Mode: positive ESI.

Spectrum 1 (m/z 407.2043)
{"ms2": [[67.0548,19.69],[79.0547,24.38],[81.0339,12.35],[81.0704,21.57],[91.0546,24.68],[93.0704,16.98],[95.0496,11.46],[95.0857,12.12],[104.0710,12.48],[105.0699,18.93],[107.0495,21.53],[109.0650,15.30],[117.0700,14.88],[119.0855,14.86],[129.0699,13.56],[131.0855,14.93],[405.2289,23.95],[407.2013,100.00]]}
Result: By mass alone: 131.0855 C10H11+, 129.0699 C10H9+, 119.0855 C9H11+, 117.0700 C9H9+, 109.0650 C7H9O+, 107.0495 C7H7O+, 105.0699 C8H9+, 104.0710 C4H10NO2+, 95.0857 C7H11+, 95.0496 C6H7O+, 93.0704 C7H9+, 91.0546 C7H7+, 81.0704 C6H9+, 81.0339 C5H5O+, 79.0547 C6H7+, 67.0548 C5H7+. No formula scored well. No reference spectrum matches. Eluted at 2.5 min.

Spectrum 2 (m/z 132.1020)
{"ms2": [[55.0186,2.20],[69.0704,3.79],[74.0242,4.26,"C2H4NO2+ loss of C4H10"],[79.0547,3.08],[84.0450,2.80],[85.0482,2.07],[86.0969,100.00,"C5H12N+ loss of CH2O2"],[87.0555,2.56],[87.1001,6.07],[88.0398,2.01],[90.0554,57.18,"C3H8NO2+ loss of C3H6"],[91.0545,19.60],[103.0545,3.31],[105.0702,27.81],[115.0552,2.90],[116.0626,2.67],[132.1022,2.76,"C6H14NO2+ precursor"]]}
Result: [M+H]+ of C6H13NO2; a weak lead is Leucine, CC(C)CC(N)C(=O)O or something close to it. Likely class: Carboxylic acids and derivatives. Eluted at 2.5 min.
Candidates for C6H13NO2 [M+H]+, with the chance of each: Leucine, CC(C)CC(N)C(=O)O (0.63); Isoleucine, CCC(C)C(N)C(=O)O (0.05); other (0.32)

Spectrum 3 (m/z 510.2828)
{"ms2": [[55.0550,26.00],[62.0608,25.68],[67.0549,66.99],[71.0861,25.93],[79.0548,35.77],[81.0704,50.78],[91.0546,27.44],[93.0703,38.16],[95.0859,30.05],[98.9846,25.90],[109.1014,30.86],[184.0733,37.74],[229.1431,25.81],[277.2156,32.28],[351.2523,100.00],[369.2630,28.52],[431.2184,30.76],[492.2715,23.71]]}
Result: By mass alone: 109.1014 C8H13+, 95.0859 C7H11+, 93.0703 C7H9+, 91.0546 C7H7+, 81.0704 C6H9+, 79.0548 C6H7+, 71.0861 C5H11+, 67.0549 C5H7+, 62.0608 C2H8NO+, 55.0550 C4H7+. No formula scored well. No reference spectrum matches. Eluted at 2.5 min.

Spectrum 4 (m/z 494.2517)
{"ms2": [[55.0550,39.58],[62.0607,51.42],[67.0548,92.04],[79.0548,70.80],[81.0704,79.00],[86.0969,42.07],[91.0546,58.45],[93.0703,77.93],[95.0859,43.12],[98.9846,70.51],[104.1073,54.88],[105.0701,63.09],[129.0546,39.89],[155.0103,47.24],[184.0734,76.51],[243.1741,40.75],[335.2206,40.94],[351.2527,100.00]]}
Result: By mass alone: 105.0701 C8H9+, 104.1073 C5H14NO+, 95.0859 C7H11+, 93.0703 C7H9+, 91.0546 C7H7+, 86.0969 C5H12N+, 81.0704 C6H9+, 79.0548 C6H7+, 67.0548 C5H7+, 62.0607 C2H8NO+, 55.0550 C4H7+. No formula scored well. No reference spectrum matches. Eluted at 2.5 min.

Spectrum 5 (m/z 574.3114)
{"ms2": [[60.0815,7.46,"C3H10N+"],[67.0548,6.56,"C5H7+"],[71.0735,6.23],[79.0548,5.04,"C6H7+"],[81.0704,5.06,"C6H9+"],[86.0969,37.30,"C5H12N+"],[91.0546,5.61,"C7H7+"],[93.0703,4.29,"C7H9+"],[98.9844,4.94,"H4O4P+"],[104.1073,100.00,"C5H14NO+"],[105.1105,5.33],[124.9999,9.97,"C2H6O4P+"],[146.9817,9.13],[184.0733,36.65,"C5H15NO4P+"],[391.2447,11.30],[515.2377,29.76],[516.2411,8.02],[574.3129,17.38,"C28H49NO9P+ precursor"]]}
Result: Ion C28H49NO9P+, likely [M+H]+ of C28H48NO9P; structure open. A better scan would help confirm this. Eluted at 2.5 min.

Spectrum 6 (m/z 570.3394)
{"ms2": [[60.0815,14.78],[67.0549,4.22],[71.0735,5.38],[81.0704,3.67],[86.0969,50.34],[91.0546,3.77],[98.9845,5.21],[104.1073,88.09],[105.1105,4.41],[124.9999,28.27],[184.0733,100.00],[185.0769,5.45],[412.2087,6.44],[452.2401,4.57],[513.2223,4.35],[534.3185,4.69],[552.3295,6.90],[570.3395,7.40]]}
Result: By mass alone: 104.1073 C5H14NO+, 86.0969 C5H12N+, 60.0815 C3H10N+. Tentative formulas, best first: C31H49NNaO7+ 0.48. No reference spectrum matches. Eluted at 2.6 min.

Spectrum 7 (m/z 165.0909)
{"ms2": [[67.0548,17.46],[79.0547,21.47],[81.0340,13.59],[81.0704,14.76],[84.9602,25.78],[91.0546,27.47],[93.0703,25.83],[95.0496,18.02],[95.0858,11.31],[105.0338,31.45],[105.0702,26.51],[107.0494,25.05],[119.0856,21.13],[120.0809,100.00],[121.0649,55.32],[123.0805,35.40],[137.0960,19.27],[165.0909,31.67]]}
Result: Mass differences fit CO to 137.0960, C2H2O to 123.0805, CH2O2 to 119.0856, C2H4O2 to 105.0702. By mass alone: 120.0809 C8H10N+, 119.0856 C9H11+, 107.0494 C7H7O+, 105.0702 C8H9+, 95.0858 C7H11+, 95.0496 C6H7O+, 93.0703 C7H9+, 91.0546 C7H7+, 81.0704 C6H9+, 81.0340 C5H5O+, 79.0547 C6H7+, 67.0548 C5H7+. No formula scored well. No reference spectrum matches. Eluted at 2.6 min.

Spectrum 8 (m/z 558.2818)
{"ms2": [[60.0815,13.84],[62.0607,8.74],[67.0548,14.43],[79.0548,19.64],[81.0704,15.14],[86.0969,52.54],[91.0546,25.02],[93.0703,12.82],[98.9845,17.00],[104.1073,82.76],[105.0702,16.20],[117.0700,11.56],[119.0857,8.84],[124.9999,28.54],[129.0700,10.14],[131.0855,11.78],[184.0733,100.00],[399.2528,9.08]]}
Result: By mass alone: 131.0855 C10H11+, 129.0700 C10H9+, 119.0857 C9H11+, 117.0700 C9H9+, 105.0702 C8H9+, 104.1073 C5H14NO+, 93.0703 C7H9+, 91.0546 C7H7+, 86.0969 C5H12N+, 81.0704 C6H9+, 79.0548 C6H7+, 67.0548 C5H7+, 62.0607 C2H8NO+, 60.0815 C3H10N+. No formula scored well. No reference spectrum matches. Eluted at 2.6 min.

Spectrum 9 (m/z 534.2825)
{"ms2": [[60.0815,13.26,"C3H10N+"],[62.0607,9.95,"C2H8NO+"],[67.0549,15.77,"C5H7+"],[71.0861,7.79,"C5H11+"],[79.0548,16.02,"C6H7+"],[81.0704,11.22,"C6H9+"],[86.0969,51.51,"C5H12N+"],[91.0546,16.96,"C7H7+"],[93.0703,14.37,"C7H9+"],[98.9846,13.95,"H4O4P+"],[104.1073,68.16,"C5H14NO+"],[105.0702,13.62,"C8H9+"],[117.0701,11.25,"C9H9+"],[124.9999,25.29,"C2H6O4P+"],[131.0855,10.55,"C10H11+"],[184.0733,100.00,"C5H15NO4P+"],[375.2523,14.53],[416.1827,8.39,"C19H31NO7P+"]]}
Result: Ion formula probably C25H45NO9P+. Another ion of the same compound would help confirm this. Eluted at 2.6 min.

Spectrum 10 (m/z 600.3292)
{"ms2": [[60.0815,13.82,"C3H10N+"],[71.0735,6.51],[79.0547,2.02],[86.0969,52.05,"C5H12N+"],[87.1000,2.15],[98.9845,3.97],[104.1073,84.38,"C5H14NO+"],[105.1105,3.88],[124.9999,28.78,"C2H6O4P+"],[184.0733,100.00,"C5H15NO4P+"],[185.0769,5.10],[582.3185,5.69,"C30H49NO8P+ loss of H2O"],[600.3303,5.45,"C30H51NO9P+ precursor"]]}
Result: Ion C30H51NO9P+, likely [M+H]+ of C30H50NO9P; structure open. Eluted at 2.6 min.

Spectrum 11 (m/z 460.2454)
{"ms2": [[62.0607,70.86,"C2H8NO+"],[67.0548,65.38,"C5H7+"],[69.0704,29.81,"C5H9+"],[79.0548,52.65,"C6H7+"],[81.0704,44.31,"C6H9+"],[86.0968,35.39,"C5H12N+"],[91.0546,79.32,"C7H7+"],[93.0703,60.18,"C7H9+"],[95.0860,31.25,"C7H11+"],[105.0702,55.34,"C8H9+"],[119.0857,46.77,"C9H11+"],[131.0855,26.79,"C10H11+"],[157.1006,25.77],[161.1323,33.64,"C12H17+"],[184.0734,32.13,"C5H15NO4P+"],[227.1791,46.65,"C17H23+"],[245.1896,53.07,"C17H25O+"],[319.2261,100.00]]}
Result: Ion formula probably C22H39NO7P+. Likely class: Glycerophospholipids. Eluted at 2.6 min.

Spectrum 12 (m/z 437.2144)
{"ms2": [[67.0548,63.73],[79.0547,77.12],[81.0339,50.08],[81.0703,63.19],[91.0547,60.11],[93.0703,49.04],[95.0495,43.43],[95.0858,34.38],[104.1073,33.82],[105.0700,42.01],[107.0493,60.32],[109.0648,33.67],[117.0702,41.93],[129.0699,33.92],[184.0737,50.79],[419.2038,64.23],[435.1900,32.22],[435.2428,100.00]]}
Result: By mass alone: 129.0699 C10H9+, 117.0702 C9H9+, 107.0493 C7H7O+, 105.0700 C8H9+, 104.1073 C5H14NO+, 95.0858 C7H11+, 95.0495 C6H7O+, 93.0703 C7H9+, 91.0547 C7H7+, 81.0703 C6H9+, 81.0339 C5H5O+, 79.0547 C6H7+, 67.0548 C5H7+. No formula scored well. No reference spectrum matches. Eluted at 2.6 min.

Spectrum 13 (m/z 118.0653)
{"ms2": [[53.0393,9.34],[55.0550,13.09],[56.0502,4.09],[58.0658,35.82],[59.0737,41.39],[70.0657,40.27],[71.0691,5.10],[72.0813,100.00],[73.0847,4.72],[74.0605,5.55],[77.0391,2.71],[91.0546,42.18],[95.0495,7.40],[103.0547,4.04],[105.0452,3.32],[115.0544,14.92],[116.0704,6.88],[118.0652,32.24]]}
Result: Ion formula C8H8N+; adduct and structure open. Eluted at 2.6 min.

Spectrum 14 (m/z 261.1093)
{"ms2": [[55.0550,18.19,"C4H7+"],[67.0548,30.86,"C5H7+"],[69.0705,16.81,"C5H9+"],[79.0547,32.57,"C6H7+"],[81.0704,31.42,"C6H9+"],[91.0546,43.53,"C7H7+"],[93.0702,30.18,"C7H9+"],[95.0859,22.08,"C7H11+"],[105.0701,38.33,"C8H9+"],[117.0700,29.76,"C9H9+"],[119.0857,22.75,"C9H11+"],[121.1013,16.59,"C9H13+"],[129.0700,21.28,"C10H9+"],[131.0855,36.25,"C10H11+"],[143.0856,18.65,"C11H11+"],[145.1011,30.30,"C11H13+"],[201.1636,16.61],[261.1090,100.00,"C13H18NaO4+ precursor"]]}
Result: Ion C13H18NaO4+, likely [M+Na]+ of C13H18O4; structure open. Another ion of the same compound would help confirm this. Eluted at 2.6 min.

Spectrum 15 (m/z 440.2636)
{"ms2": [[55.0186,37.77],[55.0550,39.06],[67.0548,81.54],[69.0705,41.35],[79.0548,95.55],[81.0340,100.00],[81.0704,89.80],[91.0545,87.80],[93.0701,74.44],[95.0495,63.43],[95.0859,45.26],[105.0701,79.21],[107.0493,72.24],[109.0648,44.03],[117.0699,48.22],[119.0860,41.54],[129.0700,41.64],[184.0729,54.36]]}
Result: Tentative formulas, best first: C23H38NO7+ 0.83. Assuming C23H38NO7+: main product ions: 129.0700 C10H9+, 119.0860 C9H11+, 117.0699 C9H9+, 109.0648 C7H9O+, 107.0493 C7H7O+, 105.0701 C8H9+, 95.0859 C7H11+, 95.0495 C6H7O+, 93.0701 C7H9+, 91.0545 C7H7+, 81.0704 C6H9+, 81.0340 C5H5O+, 79.0548 C6H7+, 69.0705 C5H9+, 67.0548 C5H7+, 55.0550 C4H7+, 55.0186 C3H3O+. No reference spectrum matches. Eluted at 2.6 min.

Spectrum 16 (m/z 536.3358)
{"ms2": [[60.0815,11.93,"C3H10N+"],[67.0549,3.69],[71.0735,4.41],[79.0548,3.17],[81.0705,3.38],[86.0969,44.43,"C5H12N+"],[87.1001,2.56],[91.0547,3.56],[93.0704,2.80],[98.9844,4.73,"H4O4P+"],[104.1073,53.03,"C5H14NO+"],[105.0702,2.25],[105.1105,2.69],[124.9999,27.51,"C2H6O4P+"],[184.0733,100.00,"C5H15NO4P+"],[185.0768,5.02],[518.3253,15.50,"C26H49NO7P+ loss of H2O"],[519.3290,3.91]]}
Result: Ion C26H51NO8P+, likely [M+H]+ of C26H50NO8P; structure open. Eluted at 2.6 min.

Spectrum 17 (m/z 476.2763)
{"ms2": [[55.0549,13.56,"C4H7+"],[62.0607,26.20,"C2H8NO+"],[67.0549,45.53,"C5H7+"],[69.0705,14.37,"C5H9+"],[79.0547,30.40,"C6H7+"],[81.0704,46.56,"C6H9+"],[86.0968,14.49,"C5H12N+"],[91.0547,21.47,"C7H7+"],[93.0703,34.18,"C7H9+"],[95.0859,26.78,"C7H11+"],[98.9846,11.75,"H4O4P+"],[105.0702,18.62,"C8H9+"],[107.0857,17.86,"C8H11+"],[119.0857,13.79,"C9H11+"],[137.0458,25.95],[184.0734,21.48,"C5H15NO4P+"],[335.2572,100.00],[336.2609,21.55]]}
Result: Ion formula C23H43NO7P+; adduct and structure open. Eluted at 2.6 min.

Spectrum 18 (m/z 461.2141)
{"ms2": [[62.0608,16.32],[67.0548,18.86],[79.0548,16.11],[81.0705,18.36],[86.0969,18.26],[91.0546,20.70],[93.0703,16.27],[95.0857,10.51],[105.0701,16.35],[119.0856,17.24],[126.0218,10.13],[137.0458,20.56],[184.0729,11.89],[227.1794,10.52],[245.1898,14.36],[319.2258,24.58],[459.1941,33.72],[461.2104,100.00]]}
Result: By mass alone: 119.0856 C9H11+, 105.0701 C8H9+, 95.0857 C7H11+, 93.0703 C7H9+, 91.0546 C7H7+, 86.0969 C5H12N+, 81.0705 C6H9+, 79.0548 C6H7+, 67.0548 C5H7+, 62.0608 C2H8NO+. No formula scored well. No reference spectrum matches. Eluted at 2.6 min.

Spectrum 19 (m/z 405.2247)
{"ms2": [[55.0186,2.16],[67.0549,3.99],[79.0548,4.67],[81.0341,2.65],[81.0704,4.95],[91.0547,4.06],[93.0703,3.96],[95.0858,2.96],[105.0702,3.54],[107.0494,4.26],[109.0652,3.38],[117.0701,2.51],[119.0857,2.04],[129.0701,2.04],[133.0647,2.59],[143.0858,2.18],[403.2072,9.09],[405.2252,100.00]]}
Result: By mass alone: 143.0858 C11H11+, 129.0701 C10H9+, 119.0857 C9H11+, 117.0701 C9H9+, 109.0652 C7H9O+, 107.0494 C7H7O+, 105.0702 C8H9+, 95.0858 C7H11+, 93.0703 C7H9+, 91.0547 C7H7+, 81.0704 C6H9+, 81.0341 C5H5O+, 79.0548 C6H7+, 67.0549 C5H7+, 55.0186 C3H3O+. No formula scored well. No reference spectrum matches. Eluted at 2.6 min.

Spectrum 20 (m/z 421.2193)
{"ms2": [[55.0550,2.43,"C4H7+"],[67.0549,3.99,"C5H7+"],[69.0704,1.72,"C5H9+"],[79.0547,3.37,"C6H7+"],[81.0339,1.99,"C5H5O+"],[81.0703,3.70,"C6H9+"],[91.0545,3.36,"C7H7+"],[93.0704,2.99,"C7H9+"],[95.0857,3.12,"C7H11+"],[105.0700,1.89,"C8H9+"],[107.0492,2.27,"C7H7O+"],[109.1013,1.78,"C8H13+"],[117.0699,1.58,"C9H9+"],[119.0855,1.69,"C9H11+"],[122.0271,1.67],[403.2076,4.07],[419.2442,5.82],[421.2184,100.00,"C21H34NaO7+ precursor"]]}
Result: Ion formula C21H34NaO7+; adduct and structure open. Another ion of the same compound would help confirm this. Eluted at 2.6 min.

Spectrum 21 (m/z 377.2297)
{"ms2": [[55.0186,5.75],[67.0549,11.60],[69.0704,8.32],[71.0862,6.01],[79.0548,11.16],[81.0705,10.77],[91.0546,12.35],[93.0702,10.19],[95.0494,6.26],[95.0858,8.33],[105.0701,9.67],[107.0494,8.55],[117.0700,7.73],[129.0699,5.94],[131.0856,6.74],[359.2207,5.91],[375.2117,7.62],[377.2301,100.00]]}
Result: Mass differences fit H2O to 359.2207. By mass alone: 131.0856 C10H11+, 129.0699 C10H9+, 117.0700 C9H9+, 107.0494 C7H7O+, 105.0701 C8H9+, 95.0858 C7H11+, 95.0494 C6H7O+, 93.0702 C7H9+, 91.0546 C7H7+, 81.0705 C6H9+, 79.0548 C6H7+, 71.0862 C5H11+, 69.0704 C5H9+, 67.0549 C5H7+, 55.0186 C3H3O+. Tentative formulas, best first: C20H34NaO5+ 0.23. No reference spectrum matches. Eluted at 2.6 min.

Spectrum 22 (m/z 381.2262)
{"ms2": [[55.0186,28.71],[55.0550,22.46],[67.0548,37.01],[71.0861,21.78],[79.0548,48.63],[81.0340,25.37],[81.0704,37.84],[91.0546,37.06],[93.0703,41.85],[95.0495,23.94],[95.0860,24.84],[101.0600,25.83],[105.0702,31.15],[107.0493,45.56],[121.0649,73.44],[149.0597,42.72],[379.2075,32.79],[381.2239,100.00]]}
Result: Tentative formulas, best first: C21H33O6+ 0.90. Assuming C21H33O6+: fragments: 149.0597 C9H9O2+, 121.0649 C8H9O+, 107.0493 C7H7O+, 105.0702 C8H9+, 101.0600 C5H9O2+, 95.0860 C7H11+, 95.0495 C6H7O+, 93.0703 C7H9+, 91.0546 C7H7+, 81.0704 C6H9+, 81.0340 C5H5O+, 79.0548 C6H7+, 71.0861 C5H11+, 67.0548 C5H7+, 55.0550 C4H7+, 55.0186 C3H3O+. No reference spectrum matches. Eluted at 2.6 min.

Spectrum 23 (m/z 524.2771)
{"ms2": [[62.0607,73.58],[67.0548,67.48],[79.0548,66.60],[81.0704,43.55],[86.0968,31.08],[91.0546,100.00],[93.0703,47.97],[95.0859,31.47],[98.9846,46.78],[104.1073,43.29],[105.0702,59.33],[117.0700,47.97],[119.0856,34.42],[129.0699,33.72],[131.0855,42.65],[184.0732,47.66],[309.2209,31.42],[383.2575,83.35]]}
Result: Tentative formulas, best first: C27H43NO7P+ 0.75. If right, neutral C27H42NO7P, [M+H]+. Assuming C27H43NO7P+: assigned ions: 184.0732 C5H15NO4P+, 131.0855 C10H11+, 129.0699 C10H9+, 119.0856 C9H11+, 117.0700 C9H9+, 105.0702 C8H9+, 104.1073 C5H14NO+, 98.9846 H4O4P+, 95.0859 C7H11+, 93.0703 C7H9+, 91.0546 C7H7+, 86.0968 C5H12N+, 81.0704 C6H9+, 79.0548 C6H7+, 67.0548 C5H7+, 62.0607 C2H8NO+. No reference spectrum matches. Eluted at 2.6 min.

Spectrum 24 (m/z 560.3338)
{"ms2": [[60.0815,11.55,"C3H10N+"],[67.0548,3.56],[71.0735,4.96],[79.0548,3.00],[81.0703,3.25],[86.0969,46.04,"C5H12N+"],[87.1002,3.14],[91.0546,4.17,"C7H7+"],[98.9844,4.99,"H4O4P+"],[104.1073,74.66,"C5H14NO+"],[105.1105,4.40],[124.9999,26.51,"C2H6O4P+"],[184.0733,100.00,"C5H15NO4P+"],[185.0770,5.84],[499.2425,4.55],[500.2463,2.89],[542.3246,16.67,"C28H49NO7P+ loss of H2O"],[543.3275,5.10]]}
Result: Ion C28H51NO8P+, likely [M+H]+ of C28H50NO8P; structure open. Eluted at 2.6 min.

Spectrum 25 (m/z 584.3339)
{"ms2": [[60.0815,15.15,"C3H10N+"],[67.0549,2.00],[71.0735,5.36],[86.0969,51.27,"C5H12N+"],[87.1002,2.73],[91.0546,2.55],[98.9845,4.63,"H4O4P+"],[104.1073,81.15,"C5H14NO+"],[105.1107,5.00],[124.9999,28.78,"C2H6O4P+"],[184.0733,100.00,"C5H15NO4P+"],[185.0770,4.66],[548.3129,3.19],[566.3236,13.65,"C30H49NO7P+ loss of H2O"],[567.3271,3.74]]}
Result: Tentatively the lipid LPC 22:6;O (C30H50NO8P, [M+H]+). Eluted at 2.6 min.

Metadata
Sample origin: Mus musculus
Instrument: Q Exactive
Treatment: vehicle
Extract: methanol-water (1:1)
Method: C8 column, positive mode, Q Exactive
Material: heart slices
Latitude and longitude as deposited: 35.19 N, 97.44 W
Data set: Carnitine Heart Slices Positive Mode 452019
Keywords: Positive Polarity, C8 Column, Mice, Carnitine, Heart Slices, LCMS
